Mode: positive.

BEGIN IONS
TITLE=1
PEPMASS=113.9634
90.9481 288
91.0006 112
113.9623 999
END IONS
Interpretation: Likely inorganic or metal-containing ion. This scan alone may not settle the call. RT 300 s.

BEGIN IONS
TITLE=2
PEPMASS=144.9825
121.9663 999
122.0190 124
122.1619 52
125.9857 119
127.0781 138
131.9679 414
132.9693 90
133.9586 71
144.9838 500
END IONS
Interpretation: Tentative composition C5H2N2NaS+. This scan alone may not settle the call. Much of the strong signal is not assigned to this ion. RT 221 s.

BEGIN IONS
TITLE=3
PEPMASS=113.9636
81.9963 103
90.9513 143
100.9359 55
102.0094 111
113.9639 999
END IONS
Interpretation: Likely inorganic or metal-containing ion. This scan alone may not settle the call. RT 359 s.

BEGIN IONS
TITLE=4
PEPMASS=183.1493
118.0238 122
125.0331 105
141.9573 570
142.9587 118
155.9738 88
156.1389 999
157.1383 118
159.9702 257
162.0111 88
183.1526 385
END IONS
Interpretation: Ion formula C10H19N2O+; adduct and structure open. This scan alone may not settle the call. RT 266 s.

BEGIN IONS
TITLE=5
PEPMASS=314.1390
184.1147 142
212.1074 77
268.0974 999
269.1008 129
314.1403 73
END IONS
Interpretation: Likely Coumarin 314, CCOC(=O)c1cc2cc3c4c(c2oc1=O)CCCN4CCC3 (C18H19NO4, [M+H]+). Class: Coumarins and derivatives. This scan alone may not settle the call. RT 416 s.
Chance of each structure for C18H19NO4 [M+H]+: Coumarin 314, CCOC(=O)c1cc2cc3c4c(c2oc1=O)CCCN4CCC3: 0.87 | something else: 0.13
Peak formulas, by exact mass: m/z 314.1403 C18H20NO4+ (precursor) | m/z 268.0974 C16H14NO3+ | m/z 212.1074 C14H14NO+

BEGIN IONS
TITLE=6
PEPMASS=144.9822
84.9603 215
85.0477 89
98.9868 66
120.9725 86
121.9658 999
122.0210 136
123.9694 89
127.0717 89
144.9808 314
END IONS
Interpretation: Likely inorganic or metal-containing ion. RT 396 s.

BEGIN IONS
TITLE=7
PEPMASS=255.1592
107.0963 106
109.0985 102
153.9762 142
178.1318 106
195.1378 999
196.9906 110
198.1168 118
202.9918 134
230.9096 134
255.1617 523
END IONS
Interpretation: Mass differences fit C2H4O2 to 195.1378. RT 374 s.

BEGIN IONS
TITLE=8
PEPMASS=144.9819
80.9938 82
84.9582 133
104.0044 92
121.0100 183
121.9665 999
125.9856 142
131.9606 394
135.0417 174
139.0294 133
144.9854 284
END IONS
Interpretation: Tentative composition C5H2N2NaS+. This scan alone may not settle the call. Much of the strong signal is not assigned to this ion. RT 241 s.

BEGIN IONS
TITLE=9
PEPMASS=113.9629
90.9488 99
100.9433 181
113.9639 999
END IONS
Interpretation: Likely inorganic or metal-containing ion. This scan alone may not settle the call. RT 241 s.

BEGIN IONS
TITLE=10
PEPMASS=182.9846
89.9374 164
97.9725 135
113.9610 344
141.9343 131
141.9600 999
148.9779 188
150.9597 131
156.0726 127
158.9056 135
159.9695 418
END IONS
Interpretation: Likely inorganic or metal-containing ion. This scan alone may not settle the call. RT 148 s.

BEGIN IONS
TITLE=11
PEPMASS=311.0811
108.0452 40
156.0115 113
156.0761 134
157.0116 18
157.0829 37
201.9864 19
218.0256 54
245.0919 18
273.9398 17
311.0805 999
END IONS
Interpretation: Likely Sulfadimethoxine, COc1cc(NS(=O)(=O)c2ccc(N)cc2)nc(OC)n1 (C12H14N4O4S, [M+H]+). Class: Benzene and substituted derivatives. RT 281 s.
Chance of each structure for C12H14N4O4S [M+H]+: Sulfadimethoxine, COc1cc(NS(=O)(=O)c2ccc(N)cc2)nc(OC)n1: 0.78 | Sulfadoxine, COc1ncnc(NS(=O)(=O)c2ccc(N)cc2)c1OC: 0.09 | sulphamoprine, COc1cc(OC)nc(NS(=O)(=O)c2ccc(N)cc2)n1: 0.06 | something else: 0.07
Peak formulas, by exact mass: m/z 311.0805 C12H15N4O4S+ (precursor) | m/z 218.0256 C11H8NO2S+ | m/z 156.0761 C6H10N3O2+ (*Nc1cc(OC)nc(OC)n1) | m/z 156.0115 C6H6NO2S+ (*S(=O)(=O)c1ccc(N)cc1) | m/z 108.0452 C6H6NO+

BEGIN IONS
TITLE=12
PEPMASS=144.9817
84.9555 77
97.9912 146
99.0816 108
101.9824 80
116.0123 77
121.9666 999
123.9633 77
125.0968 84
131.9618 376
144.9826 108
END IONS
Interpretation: Tentative composition C5H2N2NaS+. This scan alone may not settle the call. Much of the strong signal is not assigned to this ion. RT 268 s.

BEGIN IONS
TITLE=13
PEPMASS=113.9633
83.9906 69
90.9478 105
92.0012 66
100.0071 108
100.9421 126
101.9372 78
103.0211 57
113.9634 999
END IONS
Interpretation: Likely iron adduct ion: FeC2H4NO+. This scan alone may not settle the call. RT 276 s.

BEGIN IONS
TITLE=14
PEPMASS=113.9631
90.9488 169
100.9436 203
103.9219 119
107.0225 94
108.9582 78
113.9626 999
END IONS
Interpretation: Likely iron adduct ion: FeC2H4NO+. This scan alone may not settle the call. RT 182 s.

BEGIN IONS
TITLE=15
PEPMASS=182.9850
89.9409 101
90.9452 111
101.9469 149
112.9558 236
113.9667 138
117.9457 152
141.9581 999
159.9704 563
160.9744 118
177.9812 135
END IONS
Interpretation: Likely inorganic or metal-containing ion. RT 85 s.

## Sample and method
Mass spectrometer: maXis 4G
Sample: run type: pooled QC
Study: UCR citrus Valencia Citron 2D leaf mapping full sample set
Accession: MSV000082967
